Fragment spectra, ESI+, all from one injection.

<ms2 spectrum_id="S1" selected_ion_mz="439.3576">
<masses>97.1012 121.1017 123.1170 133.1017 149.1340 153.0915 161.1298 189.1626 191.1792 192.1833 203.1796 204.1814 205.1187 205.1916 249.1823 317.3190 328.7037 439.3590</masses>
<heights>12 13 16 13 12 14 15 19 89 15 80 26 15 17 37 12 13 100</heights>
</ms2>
Tentative composition C30H47O2+. This scan alone may not settle the call. Confidence 0.80. Eluted at 7.9 min.
Assigned peaks: 439.3590 = C30H47O2+ precursor; 203.1796 = C15H23+; 191.1792 = C14H23+; 153.0915 = C9H13O2+; 133.1017 = C10H13+; 123.1170 = C9H15+; 121.1017 = C9H13+; 97.1012 = C7H13+

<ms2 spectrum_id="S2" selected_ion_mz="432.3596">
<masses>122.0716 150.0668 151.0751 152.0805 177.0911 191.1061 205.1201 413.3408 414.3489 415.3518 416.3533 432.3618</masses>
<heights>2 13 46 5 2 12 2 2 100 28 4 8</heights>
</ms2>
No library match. Ranked ion formulas (unconfirmed): C24H51NO3P+ 0.19. Eluted at 7.9 min.

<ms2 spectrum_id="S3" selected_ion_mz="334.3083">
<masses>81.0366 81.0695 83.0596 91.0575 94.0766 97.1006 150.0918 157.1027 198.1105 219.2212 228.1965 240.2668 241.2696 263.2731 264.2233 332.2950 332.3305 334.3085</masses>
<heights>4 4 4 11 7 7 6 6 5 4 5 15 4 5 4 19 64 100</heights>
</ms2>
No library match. No formula scored well. Low-mass fragments fit 97.1006 C7H13+, 81.0695 C6H9+. Eluted at 7.8 min.

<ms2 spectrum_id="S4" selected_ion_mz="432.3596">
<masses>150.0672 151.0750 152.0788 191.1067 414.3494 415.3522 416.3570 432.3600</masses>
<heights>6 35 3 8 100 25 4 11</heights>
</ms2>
Tentative composition C26H46N3O2+. This scan alone may not settle the call. Confidence 0.62. Eluted at 7.8 min.
Assigned peaks: 432.3600 = C26H46N3O2+ precursor; 414.3494 = C26H44N3O+ (H2O lost); 191.1067 = C12H15O2+; 151.0750 = C9H11O2+

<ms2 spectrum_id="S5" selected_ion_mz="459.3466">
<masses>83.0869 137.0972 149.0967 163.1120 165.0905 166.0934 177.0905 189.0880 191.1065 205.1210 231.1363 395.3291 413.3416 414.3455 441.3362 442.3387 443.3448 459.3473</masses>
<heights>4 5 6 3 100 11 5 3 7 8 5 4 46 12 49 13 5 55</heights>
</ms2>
Ion C29H47O4+, likely [M+H]+ of C29H46O4; structure open. Confidence 0.71. Eluted at 7.8 min.
Assigned peaks: 459.3473 = C29H47O4+ precursor; 441.3362 = C29H45O3+ (H2O lost); 413.3416 = C28H45O2+ (CH2O2 lost); 191.1065 = C12H15O2+; 177.0905 = C11H13O2+; 165.0905 = C10H13O2+; 149.0967 = C10H13O+
Ranked candidates for C29H46O4 [M+H]+: CC(=CCCC(C)CCCC(C)CCCC1(C)CCc2c(C)c(O)c(C)c(C)c2O1)C(=O)O (in silico) (0.14); Cc1c(C)c2c(c(C=O)c1O)CCC(C)(C(=O)CCC(C)CCCC(C)CCCC(C)C)O2 (0.10); other (0.76)

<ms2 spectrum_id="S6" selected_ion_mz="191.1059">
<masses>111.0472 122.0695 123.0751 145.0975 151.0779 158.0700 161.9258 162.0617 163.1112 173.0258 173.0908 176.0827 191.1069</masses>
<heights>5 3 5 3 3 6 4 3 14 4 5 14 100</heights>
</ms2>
Ion formula C12H15O2+; adduct and structure open. May be an in-source fragment. Eluted at 7.8 min.

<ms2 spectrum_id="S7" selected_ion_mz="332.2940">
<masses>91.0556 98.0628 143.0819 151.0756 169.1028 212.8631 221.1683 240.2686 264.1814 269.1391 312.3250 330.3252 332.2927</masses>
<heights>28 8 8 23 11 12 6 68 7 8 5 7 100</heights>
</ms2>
Tentative composition C22H38NO+. This scan alone may not settle the call. Eluted at 7.8 min.

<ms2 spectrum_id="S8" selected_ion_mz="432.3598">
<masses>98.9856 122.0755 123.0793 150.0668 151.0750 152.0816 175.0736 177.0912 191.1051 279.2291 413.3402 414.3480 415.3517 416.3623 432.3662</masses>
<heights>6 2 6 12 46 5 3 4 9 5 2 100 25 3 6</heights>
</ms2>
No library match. Ranked ion formulas (unconfirmed): C24H51NO3P+ 0.16. Low-mass fragments fit 152.0816 C7H10N3O+. Eluted at 7.8 min.

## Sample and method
Sample origin: Homo sapiens
Mass spectrometer: maXis impact HD
Study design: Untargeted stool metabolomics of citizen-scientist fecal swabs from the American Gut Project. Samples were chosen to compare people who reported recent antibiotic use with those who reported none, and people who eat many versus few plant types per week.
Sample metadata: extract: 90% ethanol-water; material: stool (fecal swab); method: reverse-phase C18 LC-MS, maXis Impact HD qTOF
Title: American Gut Phase 1 - Metabolomics
Repository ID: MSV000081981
